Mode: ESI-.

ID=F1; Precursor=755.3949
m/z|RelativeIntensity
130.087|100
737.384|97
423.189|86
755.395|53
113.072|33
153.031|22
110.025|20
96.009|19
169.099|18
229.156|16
Losses from the precursor: H2O to 737.384. Fragments with one fitting formula: 169.099 C8H13N2O2-, 153.031 C6H5N2O3-, 130.087 C6H12NO2-, 113.072 C5H9N2O-, 110.025 C5H4NO2-, 96.009 C4H2NO2-. Collision energy 27.5.

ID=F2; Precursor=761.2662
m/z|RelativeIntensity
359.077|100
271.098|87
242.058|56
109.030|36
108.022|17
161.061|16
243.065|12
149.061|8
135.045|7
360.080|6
Fragments with one fitting formula: 109.030 C6H5O2-. Collision energy 27.5.

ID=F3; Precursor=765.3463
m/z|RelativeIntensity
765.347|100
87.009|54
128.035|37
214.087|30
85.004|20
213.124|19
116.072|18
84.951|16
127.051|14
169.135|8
Fragments with one fitting formula: 169.135 C9H17N2O-, 128.035 C5H6NO3-, 127.051 C5H7N2O2-, 116.072 C5H10NO2-, 87.009 C3H3O3-. Collision energy 27.5.

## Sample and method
Study organism: Pinellia ternata
Acquired on: Q Exactive
Title: Reference metabolome of Pinellia ternata, several tissues, redundant spectra removed
